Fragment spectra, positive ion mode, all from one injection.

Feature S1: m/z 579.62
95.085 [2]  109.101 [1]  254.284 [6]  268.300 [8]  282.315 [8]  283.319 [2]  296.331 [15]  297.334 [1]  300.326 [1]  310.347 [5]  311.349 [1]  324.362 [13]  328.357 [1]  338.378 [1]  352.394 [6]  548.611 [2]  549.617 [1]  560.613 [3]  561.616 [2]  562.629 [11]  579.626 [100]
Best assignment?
Fragments with one fitting formula: 109.101 C8H13+, 95.085 C7H11+. Elutes at 72.5 min.

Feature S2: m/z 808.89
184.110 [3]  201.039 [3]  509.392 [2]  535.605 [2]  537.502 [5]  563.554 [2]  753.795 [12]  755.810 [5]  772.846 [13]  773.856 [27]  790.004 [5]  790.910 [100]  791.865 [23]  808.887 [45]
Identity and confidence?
No annotation. Elutes at 72.7 min.

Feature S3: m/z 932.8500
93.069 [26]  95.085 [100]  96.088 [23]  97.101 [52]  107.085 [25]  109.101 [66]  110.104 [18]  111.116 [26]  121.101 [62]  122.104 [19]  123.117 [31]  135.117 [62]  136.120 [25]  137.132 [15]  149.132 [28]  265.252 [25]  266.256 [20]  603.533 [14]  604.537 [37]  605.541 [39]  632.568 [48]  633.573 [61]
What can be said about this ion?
Tentative composition C59H112NO6+. Elutes at 72.8 min.

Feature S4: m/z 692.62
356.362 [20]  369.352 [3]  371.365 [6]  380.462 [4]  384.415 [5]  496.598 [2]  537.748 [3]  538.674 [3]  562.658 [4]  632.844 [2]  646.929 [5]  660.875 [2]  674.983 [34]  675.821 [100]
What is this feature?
Likely inorganic or metal-containing ion. Confidence 0.65. Elutes at 72.9 min.

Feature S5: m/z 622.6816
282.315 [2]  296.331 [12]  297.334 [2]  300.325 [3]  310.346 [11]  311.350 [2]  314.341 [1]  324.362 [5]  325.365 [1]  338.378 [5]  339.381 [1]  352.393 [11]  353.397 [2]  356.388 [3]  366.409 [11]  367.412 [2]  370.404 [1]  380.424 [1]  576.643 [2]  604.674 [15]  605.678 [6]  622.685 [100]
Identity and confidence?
Unknown. Elutes at 72.9 min.

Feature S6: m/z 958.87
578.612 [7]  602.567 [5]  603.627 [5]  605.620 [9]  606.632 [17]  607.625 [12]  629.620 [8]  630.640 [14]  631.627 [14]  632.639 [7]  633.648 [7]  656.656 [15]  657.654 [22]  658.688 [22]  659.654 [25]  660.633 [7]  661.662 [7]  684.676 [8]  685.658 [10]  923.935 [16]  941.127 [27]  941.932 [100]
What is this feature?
Tentative composition C61H114NO6+. The selected precursor is its M+2 isotope peak. Elutes at 73.0 min.

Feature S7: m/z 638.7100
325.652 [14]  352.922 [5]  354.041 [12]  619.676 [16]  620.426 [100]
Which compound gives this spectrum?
Likely inorganic or metal-containing ion. A better scan would help confirm this. Confidence 0.78. Elutes at 73.2 min.

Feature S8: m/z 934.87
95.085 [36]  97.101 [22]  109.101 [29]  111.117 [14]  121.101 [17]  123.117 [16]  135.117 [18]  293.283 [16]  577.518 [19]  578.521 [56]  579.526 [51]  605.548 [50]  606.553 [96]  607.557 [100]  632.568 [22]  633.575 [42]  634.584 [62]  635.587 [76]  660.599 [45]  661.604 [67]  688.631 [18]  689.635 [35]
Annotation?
Tentative composition C59H114NO6+. The selected precursor is its M+2 isotope peak. Elutes at 73.3 min.

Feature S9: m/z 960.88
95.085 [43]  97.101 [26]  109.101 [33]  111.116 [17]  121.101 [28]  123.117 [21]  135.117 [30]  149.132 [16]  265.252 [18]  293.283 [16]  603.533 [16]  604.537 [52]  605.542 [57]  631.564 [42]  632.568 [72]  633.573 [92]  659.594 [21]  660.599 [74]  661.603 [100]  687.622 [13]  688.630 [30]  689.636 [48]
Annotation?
Composition C61H116NO6+; not identified further. The selected precursor is its M+2 isotope peak. Elutes at 73.4 min.

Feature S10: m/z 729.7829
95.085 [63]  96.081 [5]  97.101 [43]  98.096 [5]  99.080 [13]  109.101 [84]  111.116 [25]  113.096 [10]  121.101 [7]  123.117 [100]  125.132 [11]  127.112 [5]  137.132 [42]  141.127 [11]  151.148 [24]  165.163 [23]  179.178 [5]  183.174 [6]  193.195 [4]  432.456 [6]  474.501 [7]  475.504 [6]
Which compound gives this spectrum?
Fragments with one fitting formula: 165.163 C12H21+, 151.148 C11H19+, 141.127 C9H17O+, 137.132 C10H17+, 127.112 C8H15O+, 125.132 C9H17+, 123.117 C9H15+, 121.101 C9H13+, 113.096 C7H13O+, 111.116 C8H15+, 109.101 C8H13+, 99.080 C6H11O+, 98.096 C6H12N+, 97.101 C7H13+, 95.085 C7H11+. Elutes at 73.4 min.

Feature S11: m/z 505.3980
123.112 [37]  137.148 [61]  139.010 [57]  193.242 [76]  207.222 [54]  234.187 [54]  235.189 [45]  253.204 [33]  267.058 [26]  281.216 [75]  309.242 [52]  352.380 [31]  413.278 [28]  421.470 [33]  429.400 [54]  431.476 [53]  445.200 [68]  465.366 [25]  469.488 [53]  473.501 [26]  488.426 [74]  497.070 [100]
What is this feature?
Unknown. Elutes at 73.5 min.

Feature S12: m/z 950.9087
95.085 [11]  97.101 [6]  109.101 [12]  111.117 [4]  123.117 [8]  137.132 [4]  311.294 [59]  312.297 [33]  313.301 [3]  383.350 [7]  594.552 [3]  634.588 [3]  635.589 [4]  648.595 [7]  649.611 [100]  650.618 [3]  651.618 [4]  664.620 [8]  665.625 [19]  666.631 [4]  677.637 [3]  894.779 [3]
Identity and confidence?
Fragments with one fitting formula: 123.117 C9H15+, 109.101 C8H13+, 97.101 C7H13+, 95.085 C7H11+. Elutes at 73.7 min.

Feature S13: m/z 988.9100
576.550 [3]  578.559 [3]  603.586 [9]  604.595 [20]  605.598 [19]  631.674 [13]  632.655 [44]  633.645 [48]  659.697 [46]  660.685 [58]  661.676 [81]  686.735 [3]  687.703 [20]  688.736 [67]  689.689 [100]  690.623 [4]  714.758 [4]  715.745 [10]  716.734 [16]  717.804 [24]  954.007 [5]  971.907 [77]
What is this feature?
Tentative composition C63H120NO6+. The selected precursor is its M+2 isotope peak. Elutes at 73.9 min.

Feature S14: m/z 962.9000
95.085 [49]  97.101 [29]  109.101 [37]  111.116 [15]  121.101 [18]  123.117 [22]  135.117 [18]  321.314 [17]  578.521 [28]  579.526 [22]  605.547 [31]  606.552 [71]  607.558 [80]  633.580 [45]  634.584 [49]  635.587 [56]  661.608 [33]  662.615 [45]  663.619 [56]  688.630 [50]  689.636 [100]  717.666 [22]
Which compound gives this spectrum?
Composition C61H118NO6+; not identified further. The selected precursor is its M+2 isotope peak. Elutes at 74.0 min.

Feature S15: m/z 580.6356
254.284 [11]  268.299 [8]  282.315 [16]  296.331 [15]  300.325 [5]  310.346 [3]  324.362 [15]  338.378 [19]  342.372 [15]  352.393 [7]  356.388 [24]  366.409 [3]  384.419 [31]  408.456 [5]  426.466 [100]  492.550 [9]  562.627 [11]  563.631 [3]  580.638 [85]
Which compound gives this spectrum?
No confident match or formula. Elutes at 74.6 min.

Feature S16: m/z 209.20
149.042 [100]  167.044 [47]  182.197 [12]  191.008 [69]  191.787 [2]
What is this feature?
Likely siloxane background ion. A better scan would help confirm this. Confidence 0.93. Elutes at 75.2 min.

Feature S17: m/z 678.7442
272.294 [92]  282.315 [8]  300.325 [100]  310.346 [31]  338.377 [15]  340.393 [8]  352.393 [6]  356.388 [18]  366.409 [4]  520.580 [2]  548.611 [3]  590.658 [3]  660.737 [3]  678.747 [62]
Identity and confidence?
Unknown. Elutes at 75.6 min.

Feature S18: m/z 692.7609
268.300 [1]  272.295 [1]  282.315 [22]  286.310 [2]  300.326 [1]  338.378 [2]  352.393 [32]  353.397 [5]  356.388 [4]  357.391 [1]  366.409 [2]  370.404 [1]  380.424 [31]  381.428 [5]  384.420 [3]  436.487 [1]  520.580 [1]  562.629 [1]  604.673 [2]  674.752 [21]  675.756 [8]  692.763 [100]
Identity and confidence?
Not annotated. Elutes at 75.8 min.

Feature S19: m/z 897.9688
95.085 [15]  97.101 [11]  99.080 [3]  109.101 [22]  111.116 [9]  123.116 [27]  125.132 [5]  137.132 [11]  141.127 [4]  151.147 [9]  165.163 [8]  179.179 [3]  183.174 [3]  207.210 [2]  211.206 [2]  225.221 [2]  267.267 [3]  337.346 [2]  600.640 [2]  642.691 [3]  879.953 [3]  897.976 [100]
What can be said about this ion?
Fragments with one fitting formula: 165.163 C12H21+, 151.147 C11H19+, 141.127 C9H17O+, 137.132 C10H17+, 125.132 C9H17+, 123.116 C9H15+, 111.116 C8H15+, 109.101 C8H13+, 97.101 C7H13+, 95.085 C7H11+. Elutes at 76.0 min.

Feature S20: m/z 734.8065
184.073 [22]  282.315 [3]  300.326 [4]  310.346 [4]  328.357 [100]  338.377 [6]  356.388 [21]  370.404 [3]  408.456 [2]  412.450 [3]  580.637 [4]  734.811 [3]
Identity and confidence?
Unassigned. Elutes at 77.0 min.

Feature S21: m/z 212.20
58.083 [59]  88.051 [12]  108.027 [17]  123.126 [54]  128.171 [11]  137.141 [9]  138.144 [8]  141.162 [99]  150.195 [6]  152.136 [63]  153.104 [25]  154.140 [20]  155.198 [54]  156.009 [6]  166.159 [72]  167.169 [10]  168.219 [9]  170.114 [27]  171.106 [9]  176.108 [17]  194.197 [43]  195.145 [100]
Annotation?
Fragments with one fitting formula: 166.159 C11H20N+. Elutes at 77.1 min.

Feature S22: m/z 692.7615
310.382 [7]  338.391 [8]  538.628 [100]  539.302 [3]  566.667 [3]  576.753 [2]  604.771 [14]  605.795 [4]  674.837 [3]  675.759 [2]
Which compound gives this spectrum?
Likely inorganic or metal-containing ion. A better scan would help confirm this. Confidence 0.78. Elutes at 77.8 min.

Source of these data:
Organism: Homo sapiens
Mass spectrometer: LTQ Orbitrap Velos
Material: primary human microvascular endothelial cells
Extract: MPLEx chloroform phase (lipids)
Method: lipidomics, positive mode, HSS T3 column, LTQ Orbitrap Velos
Treatment: icMERS-CoV infection
Time: 12 h
Project: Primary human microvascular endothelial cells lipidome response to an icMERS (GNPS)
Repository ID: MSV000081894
